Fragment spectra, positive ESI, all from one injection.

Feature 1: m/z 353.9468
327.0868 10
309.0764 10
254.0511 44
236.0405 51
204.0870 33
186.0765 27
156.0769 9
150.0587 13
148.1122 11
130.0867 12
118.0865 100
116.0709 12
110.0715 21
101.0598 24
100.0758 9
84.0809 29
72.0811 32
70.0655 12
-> Fragments with one fitting formula: 148.1122 C10H14N+, 130.0867 C6H12NO2+, 118.0865 C5H12NO2+, 116.0709 C5H10NO2+, 110.0715 C5H8N3+, 101.0598 C5H9O2+, 100.0758 C5H10NO+, 84.0809 C5H10N+, 72.0811 C4H10N+, 70.0655 C4H8N+. It comes off at 0.3 min.

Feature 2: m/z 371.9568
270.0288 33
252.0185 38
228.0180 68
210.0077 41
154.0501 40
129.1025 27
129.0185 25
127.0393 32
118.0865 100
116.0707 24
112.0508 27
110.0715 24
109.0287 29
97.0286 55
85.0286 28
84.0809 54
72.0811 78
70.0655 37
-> Fragments with one fitting formula: 154.0501 C7H8NO3+, 129.1025 C6H13N2O+, 129.0185 C5H5O4+, 127.0393 C6H7O3+, 118.0865 C5H12NO2+, 116.0707 C5H10NO2+, 112.0508 C4H6N3O+, 110.0715 C5H8N3+, 109.0287 C6H5O2+, 97.0286 C5H5O2+, 85.0286 C4H5O2+, 84.0809 C5H10N+, 72.0811 C4H10N+, 70.0655 C4H8N+. It comes off at 0.3 min.

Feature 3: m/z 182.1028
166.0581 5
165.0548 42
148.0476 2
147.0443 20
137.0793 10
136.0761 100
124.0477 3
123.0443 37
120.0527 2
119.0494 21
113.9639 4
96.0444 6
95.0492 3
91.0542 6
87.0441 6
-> No confident match or formula. It comes off at 0.3 min.

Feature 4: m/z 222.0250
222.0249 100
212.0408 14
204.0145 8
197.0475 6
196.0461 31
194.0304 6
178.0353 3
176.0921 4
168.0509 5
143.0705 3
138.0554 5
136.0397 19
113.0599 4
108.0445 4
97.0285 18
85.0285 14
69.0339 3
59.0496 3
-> Neutral losses: H2O to 204.0145, CO to 194.0304, CO2 to 178.0353. It comes off at 0.3 min.

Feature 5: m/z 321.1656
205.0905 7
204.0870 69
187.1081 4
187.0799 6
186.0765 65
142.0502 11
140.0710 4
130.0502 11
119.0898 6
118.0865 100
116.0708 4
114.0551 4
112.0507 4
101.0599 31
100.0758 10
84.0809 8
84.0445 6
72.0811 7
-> Neutral losses: C8H13NO5 to 118.0865. Fragments with one fitting formula: 142.0502 C6H8NO3+, 130.0502 C5H8NO3+, 118.0865 C5H12NO2+, 101.0599 C5H9O2+, 100.0758 C5H10NO+, 84.0809 C5H10N+, 84.0445 C4H6NO+, 72.0811 C4H10N+. Tentative formulas, best first: C13H25N2O7+ 0.44. It comes off at 0.3 min.

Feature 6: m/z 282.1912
266.1024 2
264.0862 2
204.0636 2
166.0501 3
153.0420 2
152.0569 87
150.0777 3
133.1056 7
132.1023 100 C6H14NO2+
87.0999 4
86.0966 77 C5H12N+
84.0810 2
81.0337 3
-> Likely formula C12H27NO6 ([M+H]+, ion C12H28NO6+). This scan alone may not settle the call. It comes off at 0.4 min.
Candidates for C12H27NO6 [M+H]+, with the chance of each: OCCOCCOCCOCCN(CCO)CCO 10%; OCCOCCNCCOCCOCCOCCO 5%; something else 85%

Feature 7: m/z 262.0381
262.0382 12 precursor
245.0116 3
222.0248 3
217.0364 9
216.0327 96 C8H10NO4S+
203.0014 2
182.0817 5 C9H12NO3+ (piece *Oc1ccc(CC(N)C(=O)O)cc1)
165.0549 11 C9H9O3+
148.0607 4
147.0444 6
137.0795 8
136.0761 100 C8H10NO+ tyrosine immonium
123.0444 5 C7H7O2+
119.0494 7 C8H7O+
91.0542 3
86.0966 26
85.0286 13 C4H5O2+
84.0809 3
-> Likely tyrosine O-sulfate, NC(Cc1ccc(OS(=O)(=O)O)cc1)C(=O)O (C9H11NO6S, [M+H]+). Class: Carboxylic acids and derivatives. It comes off at 0.4 min.
Candidates for C9H11NO6S [M+H]+, with the chance of each: tyrosine O-sulfate, NC(Cc1ccc(OS(=O)(=O)O)cc1)C(=O)O 73%; N-sulfotyrosine, O=C(O)C(Cc1ccc(O)cc1)NS(=O)(=O)O 5%; something else 22%

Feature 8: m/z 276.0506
276.0505 100 precursor
259.0435 5
258.0400 39 C13H8NO5+
231.1343 3
230.1388 4
187.1449 2
173.1288 5
164.1184 3
159.0279 3
132.0660 4
130.0867 4
88.0394 4
86.0966 5
86.0602 3
84.0810 9
84.0446 3
72.0812 3
70.0654 4
-> Likely formula C13H9NO6 ([M+H]+, ion C13H10NO6+). This scan alone may not settle the call. It comes off at 0.5 min.

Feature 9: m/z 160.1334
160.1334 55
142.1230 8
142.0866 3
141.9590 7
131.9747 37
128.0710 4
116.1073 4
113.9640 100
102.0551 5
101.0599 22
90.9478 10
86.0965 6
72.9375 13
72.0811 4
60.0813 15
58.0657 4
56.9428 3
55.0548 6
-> Ion formula C8H18NO2+; adduct and structure open. Much of the strong signal is not assigned to this ion. It comes off at 0.5 min.

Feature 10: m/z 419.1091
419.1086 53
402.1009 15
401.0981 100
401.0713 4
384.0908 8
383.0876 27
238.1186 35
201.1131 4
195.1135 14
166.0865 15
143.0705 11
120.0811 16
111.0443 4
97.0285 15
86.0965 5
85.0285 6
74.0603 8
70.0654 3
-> Neutral losses: H2O to 401.0981, 2 H2O to 383.0876. Fragments with one fitting formula: 143.0705 C7H11O3+, 120.0811 C8H10N+, 97.0285 C5H5O2+, 85.0285 C4H5O2+, 74.0603 C3H8NO+. It comes off at 0.5 min.

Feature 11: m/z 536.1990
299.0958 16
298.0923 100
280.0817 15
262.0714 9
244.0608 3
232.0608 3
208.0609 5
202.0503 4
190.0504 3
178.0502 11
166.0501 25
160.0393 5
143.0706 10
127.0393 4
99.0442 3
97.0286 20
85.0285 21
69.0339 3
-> Tentative formulas, best first: C22H34NO14+ 0.76; C23H38NO9S2+ 0.16. If right, neutral C22H30O14, [M+NH4]+. If C22H34NO14+: peaks explained: 298.0923 C13H16NO7+, 280.0817 C13H14NO6+, 262.0714 C13H12NO5+, 208.0609 C10H10NO4+, 202.0503 C11H8NO3+, 178.0502 C9H8NO3+, 166.0501 C8H8NO3+, 160.0393 C9H6NO2+, 143.0706 C7H11O3+, 127.0393 C6H7O3+, 97.0286 C5H5O2+, 85.0285 C4H5O2+. It comes off at 0.5 min.

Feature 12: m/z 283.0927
283.0925 11 precursor
267.0697 4
266.0660 29 C12H12NO6+
248.0555 8 C12H10NO5+
237.0871 5 C11H13N2O4+
170.0426 2
155.0534 7
154.0501 91 C7H8NO3+
136.0397 16 C7H6NO2+
131.0536 5
130.0503 100 C5H8NO3+
102.0551 3
85.0479 3
84.0445 93 C4H6NO+
-> Likely formula C12H14N2O6 ([M+H]+, ion C12H15N2O6+). Class: Carboxylic acids and derivatives. It comes off at 0.6 min.
Candidates for C12H14N2O6 [M+H]+, with the chance of each: NC(CCC(=O)Nc1ccc(O)c(C(=O)O)c1)C(=O)O 6%; NC(CCC(=O)Nc1cc(C(=O)O)ccc1O)C(=O)O (in silico) 4%; something else 90%

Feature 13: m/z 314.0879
314.0911 6 precursor
298.0928 13
297.0806 7
296.0767 49 C13H14NO7+
278.0660 19 C13H12NO6+
260.0558 5 C13H10NO5+
232.0605 4 C12H10NO4+
214.0501 6 C12H8NO3+
196.0610 4 C9H10NO4+
190.0506 6 C10H8NO3+
183.0537 5
182.0500 100
178.0502 7 C9H8NO3+
166.0501 11 C8H8NO3+
154.0501 36 C7H8NO3+
152.0345 8 C7H6NO3+
136.0398 11 C7H6NO2+
85.0286 12 C4H5O2+
-> Likely formula C13H15NO8 ([M+H]+, ion C13H16NO8+). Class: Benzene and substituted derivatives. It comes off at 0.6 min.

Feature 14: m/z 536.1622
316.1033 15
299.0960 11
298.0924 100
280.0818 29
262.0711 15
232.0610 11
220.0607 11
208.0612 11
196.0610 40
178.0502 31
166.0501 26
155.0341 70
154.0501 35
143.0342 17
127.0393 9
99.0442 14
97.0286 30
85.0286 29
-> Fragments with one fitting formula: 155.0341 C7H7O4+, 154.0501 C7H8NO3+, 143.0342 C6H7O4+, 127.0393 C6H7O3+, 99.0442 C5H7O2+, 97.0286 C5H5O2+, 85.0286 C4H5O2+. It comes off at 0.6 min.

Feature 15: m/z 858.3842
726.3315 3
221.1020 6 C9H17O6+
203.0918 16 C9H15O5+
185.0812 12 C9H13O4+
173.0809 4
155.0706 5 C8H11O3+
144.0743 8
143.0706 100 C7H11O3+
127.0757 6 C7H11O2+
127.0394 6 C6H7O3+
117.0549 4
113.0600 6 C6H9O2+
103.0392 3
98.0320 3
97.0285 58 C5H5O2+
85.0286 37 C4H5O2+
81.0337 3
59.0497 6 C3H7O+
-> Best ion formula, uncertain: C33H64NO24+. It comes off at 0.7 min.

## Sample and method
Sample origin: Homo sapiens
Instrument: Q Exactive
Preparation in this study: Fecal samples analysed by untargeted LC-MS on a Q Exactive.
Clinical group: inflammatory bowel disease
Material: feces
Project: IBD Stool Samples Metabolomics
Repository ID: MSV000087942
